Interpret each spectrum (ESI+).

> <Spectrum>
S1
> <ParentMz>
443.3513
91.0550 : 16.9 "C7H7+"
95.0857 : 37.0 "C7H11+"
105.0712 : 12.2
119.0852 : 31.9 "C9H11+"
121.1002 : 24.6 "C9H13+"
123.0442 : 15.6 "C7H7O2+"
133.1016 : 13.8 "C10H13+"
135.1201 : 13.7
136.0763 : 100.0
145.1017 : 17.5 "C11H13+"
147.1166 : 28.3 "C11H15+"
149.0965 : 21.8 "C10H13O+"
149.1335 : 15.1
151.0752 : 65.9 "C9H11O2+"
161.1324 : 32.6 "C12H17+"
163.1458 : 16.3
165.0559 : 56.1
173.1306 : 11.5
175.1476 : 45.9 "C13H19+"
177.1658 : 28.5
182.0796 : 36.9
185.1362 : 12.2
187.1467 : 14.2
189.1634 : 97.8 "C14H21+"
190.1691 : 15.7
191.1096 : 26.1
191.1810 : 15.7
193.1588 : 12.6 "C13H21O+"
199.1507 : 22.4
201.1653 : 19.0
203.1810 : 24.2
207.1736 : 16.0 "C14H23O+"
213.1616 : 13.1
397.3467 : 47.6 "C28H45O+ loss of CH2O2"
398.3447 : 14.5
407.3297 : 17.5 "C29H43O+ loss of 2 H2O"
Call: Ion C29H47O3+, likely [M+H]+ of C29H46O3; structure open. Observed at 461 s.
Candidates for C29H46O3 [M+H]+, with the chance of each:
  CC(=O)C1CCC2(C=O)CCC3(C)C(CCC4C5(C)CCC(O)C(C)(C)C5CCC43C)C12: 0.07
  C=C(C)C1CCC2(C(=O)O)CCC3(C)C(CCC4C5(C)CC(O)C(C)(C)C5CCC43C)C12: 0.06
  CC1CCC23COC4(CCC5C6(C)CCC(O)C(C)(C)C6CCC5(C)C4(C)CC2=O)C3C1: 0.04
  other: 0.83

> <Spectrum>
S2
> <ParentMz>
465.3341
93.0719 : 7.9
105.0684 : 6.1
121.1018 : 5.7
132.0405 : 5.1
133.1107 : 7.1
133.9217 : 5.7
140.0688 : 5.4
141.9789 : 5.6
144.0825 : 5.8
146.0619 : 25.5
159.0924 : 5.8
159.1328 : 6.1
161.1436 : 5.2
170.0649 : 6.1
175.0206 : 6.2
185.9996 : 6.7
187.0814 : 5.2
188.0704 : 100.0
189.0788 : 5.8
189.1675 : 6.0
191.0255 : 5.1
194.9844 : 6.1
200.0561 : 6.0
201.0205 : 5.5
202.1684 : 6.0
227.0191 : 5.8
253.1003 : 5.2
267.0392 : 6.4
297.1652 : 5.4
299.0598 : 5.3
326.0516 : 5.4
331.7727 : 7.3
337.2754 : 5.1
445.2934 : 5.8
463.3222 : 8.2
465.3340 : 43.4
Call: Tentative composition C29H46NaO3+. This scan alone may not settle the call. Much of the strong signal is not assigned to this ion. Observed at 463 s.

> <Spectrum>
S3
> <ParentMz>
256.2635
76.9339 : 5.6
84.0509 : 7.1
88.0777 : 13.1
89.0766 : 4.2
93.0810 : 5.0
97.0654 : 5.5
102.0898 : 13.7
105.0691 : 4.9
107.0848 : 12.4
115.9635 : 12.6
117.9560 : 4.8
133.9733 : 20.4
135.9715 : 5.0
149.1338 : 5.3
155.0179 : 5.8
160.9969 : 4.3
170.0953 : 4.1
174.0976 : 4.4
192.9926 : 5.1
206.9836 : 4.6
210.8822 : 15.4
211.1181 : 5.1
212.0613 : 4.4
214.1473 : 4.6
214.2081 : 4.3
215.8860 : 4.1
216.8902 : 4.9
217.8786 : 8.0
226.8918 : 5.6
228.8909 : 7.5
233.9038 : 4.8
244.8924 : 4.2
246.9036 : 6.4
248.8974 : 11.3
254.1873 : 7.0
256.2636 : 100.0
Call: Tentative composition C16H34NO+. Observed at 464 s.

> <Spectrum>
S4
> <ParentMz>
476.3167
91.0563 : 5.4
93.0717 : 15.5
107.0817 : 4.6
117.0699 : 6.8 "C9H9+"
119.0851 : 6.5 "C9H11+"
120.0805 : 100.0 "C8H10N+"
120.1036 : 4.4
121.0832 : 4.0
129.0710 : 3.4
131.0503 : 4.0
131.0844 : 6.7 "C10H11+"
133.1003 : 6.0 "C10H13+"
135.1170 : 5.2 "C10H15+"
141.0663 : 5.5
143.0854 : 6.0 "C11H11+"
145.0995 : 4.9
147.1181 : 3.9
157.1020 : 7.5
159.1122 : 3.0
163.1516 : 3.3
166.0868 : 18.0 "C9H12NO2+"
169.1009 : 8.6 "C13H13+"
171.1158 : 6.9 "C13H15+"
173.1261 : 3.7
175.1500 : 3.2
181.1020 : 3.2
183.1183 : 6.8
185.1306 : 6.9
187.1499 : 4.9
188.1045 : 4.3
197.1322 : 3.0
203.1775 : 3.1
311.2367 : 3.7
343.1960 : 31.0
344.1985 : 10.7
361.2055 : 13.4
Call: Tentatively the lipid FA 22:6 amide of phenylalanine (C31H41NO3, [M+H]+). Observed at 471 s.

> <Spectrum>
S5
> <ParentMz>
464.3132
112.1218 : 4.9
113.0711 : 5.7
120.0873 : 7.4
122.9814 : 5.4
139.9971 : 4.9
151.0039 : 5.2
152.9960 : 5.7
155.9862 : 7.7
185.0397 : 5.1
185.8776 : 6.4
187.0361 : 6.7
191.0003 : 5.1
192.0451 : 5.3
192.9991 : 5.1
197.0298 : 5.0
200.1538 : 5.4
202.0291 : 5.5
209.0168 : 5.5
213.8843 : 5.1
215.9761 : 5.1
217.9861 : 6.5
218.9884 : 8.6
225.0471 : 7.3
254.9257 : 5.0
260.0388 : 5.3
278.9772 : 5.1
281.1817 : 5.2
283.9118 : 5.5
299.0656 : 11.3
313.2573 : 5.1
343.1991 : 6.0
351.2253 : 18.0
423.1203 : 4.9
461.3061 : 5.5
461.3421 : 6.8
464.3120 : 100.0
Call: Composition C28H43NNaO3+; not identified further. This ion alone may not settle the call. Observed at 471 s.

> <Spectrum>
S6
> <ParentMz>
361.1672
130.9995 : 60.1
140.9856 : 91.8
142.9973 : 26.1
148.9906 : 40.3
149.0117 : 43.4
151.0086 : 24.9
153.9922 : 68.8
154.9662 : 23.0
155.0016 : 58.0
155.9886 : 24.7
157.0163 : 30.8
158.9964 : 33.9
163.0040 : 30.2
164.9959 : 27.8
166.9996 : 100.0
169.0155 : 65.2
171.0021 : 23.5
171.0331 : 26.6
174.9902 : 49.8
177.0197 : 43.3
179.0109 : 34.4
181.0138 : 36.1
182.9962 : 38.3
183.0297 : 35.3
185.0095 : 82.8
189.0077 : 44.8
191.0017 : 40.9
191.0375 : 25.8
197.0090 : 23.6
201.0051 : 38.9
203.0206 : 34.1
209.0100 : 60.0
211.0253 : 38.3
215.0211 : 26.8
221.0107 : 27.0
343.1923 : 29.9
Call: Reads as metal adduct ion. Observed at 473 s.

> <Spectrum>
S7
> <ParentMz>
418.3308
86.0953 : 91.2 "C5H12N+"
91.0537 : 32.1 "C7H7+"
93.0689 : 14.7 "C7H9+"
94.0740 : 12.2
95.0827 : 24.0
105.0701 : 50.9 "C8H9+"
107.0854 : 12.7 "C8H11+"
109.0663 : 13.8
119.0839 : 70.0
121.1001 : 39.2 "C9H13+"
129.0679 : 19.2
130.0799 : 12.5
131.0858 : 59.3 "C10H11+"
132.1022 : 100.0 "C6H14NO2+"
133.1013 : 53.7 "C10H13+"
143.0855 : 24.7 "C11H11+"
145.0994 : 37.1
147.1169 : 41.6 "C11H15+"
149.0945 : 17.9
149.1321 : 13.3 "C11H17+"
157.1002 : 37.6 "C12H13+"
159.1168 : 50.8 "C12H15+"
171.1165 : 47.0 "C13H15+"
175.1123 : 13.7 "C12H15O+"
175.1476 : 36.7 "C13H19+"
177.1624 : 15.4
185.1365 : 50.0
189.1317 : 25.5
189.1657 : 47.6
199.1458 : 22.7
203.1778 : 67.0
204.1780 : 12.8
269.2247 : 58.0 "C20H29+ loss of C6H15NO3"
270.2305 : 15.6
287.2367 : 40.4 "C20H31O+ loss of C6H13NO2"
416.3110 : 88.8
Call: Ion C26H44NO3+, likely [M+H]+ of C26H43NO3; structure open. Class: Carboxylic acids and derivatives. Observed at 475 s.

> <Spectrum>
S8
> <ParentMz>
452.3148
91.0568 : 5.1
103.0574 : 6.9
108.0900 : 4.9
119.0861 : 12.2 "C9H11+"
120.0814 : 100.0 "C8H10N+"
121.0839 : 14.6
129.0651 : 5.0
131.0475 : 4.7
131.0859 : 13.6 "C10H11+"
133.1015 : 12.3 "C10H13+"
135.1119 : 5.4
149.0575 : 5.8
150.0625 : 4.6
157.1014 : 5.7 "C12H13+"
166.0864 : 44.5 "C9H12NO2+"
167.0881 : 8.4
171.1172 : 9.1 "C13H15+"
175.1099 : 6.6
175.1568 : 5.0
177.0952 : 5.3
185.1311 : 5.8
189.1659 : 6.5
195.1204 : 5.9
199.1449 : 5.7
203.1812 : 15.3
206.0027 : 5.6
213.1614 : 8.0
219.0407 : 4.8
219.1512 : 5.0
227.1795 : 4.8 "C17H23+"
243.0979 : 5.3
269.2280 : 20.9
287.2349 : 14.1
337.2019 : 8.5
450.3091 : 9.5
452.3114 : 5.0
Call: Tentatively the lipid FA 20:4 amide of phenylalanine (C29H41NO3, [M+H]+). Observed at 476 s.

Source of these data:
Source: Mus musculus
Instrument: impact
Study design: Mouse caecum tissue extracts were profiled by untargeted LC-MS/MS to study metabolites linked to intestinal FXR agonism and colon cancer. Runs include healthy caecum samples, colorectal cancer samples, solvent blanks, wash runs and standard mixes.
Run details: method: C18 RP-UHPLC, Bruker Maxis Impact, positive ESI; extract: methanol-water (1:1); health: healthy; material: caecum tissue
Study: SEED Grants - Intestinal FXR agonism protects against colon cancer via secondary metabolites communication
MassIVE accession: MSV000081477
